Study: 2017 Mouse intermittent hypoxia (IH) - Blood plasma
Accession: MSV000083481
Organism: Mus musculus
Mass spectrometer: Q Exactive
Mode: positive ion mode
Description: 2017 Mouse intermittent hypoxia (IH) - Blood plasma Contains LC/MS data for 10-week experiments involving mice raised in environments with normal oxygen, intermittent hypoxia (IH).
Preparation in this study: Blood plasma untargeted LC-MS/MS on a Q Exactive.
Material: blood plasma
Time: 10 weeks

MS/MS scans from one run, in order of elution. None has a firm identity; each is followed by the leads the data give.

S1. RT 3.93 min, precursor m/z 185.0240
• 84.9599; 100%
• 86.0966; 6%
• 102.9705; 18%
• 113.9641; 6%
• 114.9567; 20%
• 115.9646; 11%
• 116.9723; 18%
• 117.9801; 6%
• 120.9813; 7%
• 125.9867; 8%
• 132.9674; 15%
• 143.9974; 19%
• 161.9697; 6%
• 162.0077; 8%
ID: Likely inorganic or metal-containing ion. Confidence 0.80.

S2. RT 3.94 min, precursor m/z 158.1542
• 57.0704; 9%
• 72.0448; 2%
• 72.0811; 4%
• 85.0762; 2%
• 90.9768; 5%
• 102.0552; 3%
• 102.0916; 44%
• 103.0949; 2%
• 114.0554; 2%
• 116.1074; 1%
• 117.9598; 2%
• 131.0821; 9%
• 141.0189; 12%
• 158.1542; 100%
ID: C9H20NO+; most likely C9H19NO as [M+H]+. No structure assigned. This scan alone may not settle the call. Confidence 0.74.
Annotated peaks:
- 57.0704 C4H9+ (C5H11NO lost)
- 72.0448 C3H6NO+ (C6H14 lost)
- 72.0811 C4H10N+ (C5H10O lost)
- 102.0916 C5H12NO+ (C4H8 lost)
- 158.1542 C9H20NO+ precursor

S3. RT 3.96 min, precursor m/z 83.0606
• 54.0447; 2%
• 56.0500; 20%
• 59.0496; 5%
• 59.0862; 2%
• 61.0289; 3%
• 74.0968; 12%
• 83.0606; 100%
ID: Tentatively Fomepizole, Cc1cn[nH]c1 (C4H6N2, [M+H]+).

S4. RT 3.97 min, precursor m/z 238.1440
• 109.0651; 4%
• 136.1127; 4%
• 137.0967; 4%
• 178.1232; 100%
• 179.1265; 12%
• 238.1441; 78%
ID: C13H20NO3+; most likely C13H19NO3 as [M+H]+. No structure assigned. Confidence 0.77.
Annotated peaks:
- 136.1127 C9H14N+ (C4H6O3 lost)
- 178.1232 C11H16NO+ (C2H4O2 lost)
- 238.1441 C13H20NO3+ precursor

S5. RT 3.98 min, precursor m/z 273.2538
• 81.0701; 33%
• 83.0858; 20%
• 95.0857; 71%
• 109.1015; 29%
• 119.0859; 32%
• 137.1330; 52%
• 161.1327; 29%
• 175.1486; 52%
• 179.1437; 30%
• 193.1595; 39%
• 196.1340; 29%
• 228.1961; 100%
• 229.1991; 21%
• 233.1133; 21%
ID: The ion at 137.1330 would be the monomer if this is a proton-bound dimer. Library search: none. Ranked ion formulas (unconfirmed): C15H33N2O2+ (score 0.09, explains 50%). Mass differences fit C2H7N to 228.1961. By mass alone: 137.1330 C10H17+, 109.1015 C8H13+, 95.0857 C7H11+, 83.0858 C6H11+, 81.0701 C6H9+.

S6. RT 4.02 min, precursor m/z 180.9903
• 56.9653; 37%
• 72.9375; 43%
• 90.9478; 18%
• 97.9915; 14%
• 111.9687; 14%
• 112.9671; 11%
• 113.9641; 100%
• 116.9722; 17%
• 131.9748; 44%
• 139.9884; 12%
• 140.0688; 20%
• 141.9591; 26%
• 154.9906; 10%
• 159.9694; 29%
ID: Likely inorganic or metal-containing ion. Confidence 0.80.

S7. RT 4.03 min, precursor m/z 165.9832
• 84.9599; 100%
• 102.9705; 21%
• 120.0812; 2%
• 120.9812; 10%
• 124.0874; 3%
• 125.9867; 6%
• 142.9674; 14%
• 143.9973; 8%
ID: Likely inorganic or metal-containing ion. Confidence 0.80.

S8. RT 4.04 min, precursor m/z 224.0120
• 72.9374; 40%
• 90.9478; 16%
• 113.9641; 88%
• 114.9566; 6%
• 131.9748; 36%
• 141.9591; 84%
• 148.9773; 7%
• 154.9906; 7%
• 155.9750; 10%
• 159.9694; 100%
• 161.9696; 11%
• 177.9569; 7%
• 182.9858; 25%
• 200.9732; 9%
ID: Likely inorganic or metal-containing ion. Confidence 0.80.

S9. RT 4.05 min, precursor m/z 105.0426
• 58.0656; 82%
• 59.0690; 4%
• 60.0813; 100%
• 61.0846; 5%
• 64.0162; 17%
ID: The ion is C4H6N2Na+. This ion alone may not settle the call.

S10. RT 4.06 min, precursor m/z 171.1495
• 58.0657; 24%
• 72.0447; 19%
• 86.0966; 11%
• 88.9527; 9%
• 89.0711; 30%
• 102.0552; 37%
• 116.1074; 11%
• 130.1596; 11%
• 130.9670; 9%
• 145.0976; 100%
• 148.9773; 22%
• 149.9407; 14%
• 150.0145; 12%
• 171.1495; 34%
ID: Tentative composition C9H19N2O+. This scan alone may not settle the call. Much of the strong signal is not assigned to this ion.

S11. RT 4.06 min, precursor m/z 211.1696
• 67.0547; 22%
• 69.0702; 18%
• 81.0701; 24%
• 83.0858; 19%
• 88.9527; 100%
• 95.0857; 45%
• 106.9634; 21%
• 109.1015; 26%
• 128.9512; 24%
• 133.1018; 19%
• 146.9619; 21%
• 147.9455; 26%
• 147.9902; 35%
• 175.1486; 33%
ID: The ion is C13H23O2+. This scan alone may not settle the call. Much of the strong signal is not assigned to this ion.

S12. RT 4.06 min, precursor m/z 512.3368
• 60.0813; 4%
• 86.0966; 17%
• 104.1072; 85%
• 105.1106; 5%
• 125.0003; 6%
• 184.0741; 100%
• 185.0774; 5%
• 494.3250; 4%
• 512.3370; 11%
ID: A weak lead: LPC 16:0;O, C24H50NO8P, [M+H]+. Confidence 0.99.
Annotated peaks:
- 60.0813 C3H10N+
- 86.0966 C5H12N+
- 104.1072 C5H14NO+
- 125.0003 C2H6O4P+
- 184.0741 C5H15NO4P+
- 494.3250 C24H49NO7P+ (H2O lost)
- 512.3370 C24H51NO8P+ precursor

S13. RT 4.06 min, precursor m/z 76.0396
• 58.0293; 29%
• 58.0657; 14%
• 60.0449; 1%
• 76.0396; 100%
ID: Tentatively Glycine, NCC(=O)O (C2H5NO2, [M+H]+). Likely class: Carboxylic acids and derivatives. Confidence 0.52.
Annotated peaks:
- 58.0293 C2H4NO+ (H2O lost)
- 76.0396 C2H6NO2+ precursor
Candidates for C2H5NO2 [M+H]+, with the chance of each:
- 52% Glycine, NCC(=O)O
- 48% none of these

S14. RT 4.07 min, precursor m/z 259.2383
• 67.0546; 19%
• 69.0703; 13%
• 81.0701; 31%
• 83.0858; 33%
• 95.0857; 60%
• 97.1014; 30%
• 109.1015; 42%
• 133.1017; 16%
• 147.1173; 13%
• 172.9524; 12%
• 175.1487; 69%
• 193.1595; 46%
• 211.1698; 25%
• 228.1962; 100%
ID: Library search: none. Ranked ion formulas (unconfirmed): C14H31N2O2+ (score 0.12, explains 66%). Mass differences fit CH5N to 228.1962. By mass alone: 109.1015 C8H13+, 97.1014 C7H13+, 95.0857 C7H11+, 83.0858 C6H11+, 81.0701 C6H9+, 69.0703 C5H9+, 67.0546 C5H7+.

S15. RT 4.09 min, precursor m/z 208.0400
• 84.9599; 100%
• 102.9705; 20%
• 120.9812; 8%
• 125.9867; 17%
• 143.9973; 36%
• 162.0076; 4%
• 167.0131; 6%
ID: Reads as calcium adduct ion (CaC7H10N3O2+). Confidence 0.80.
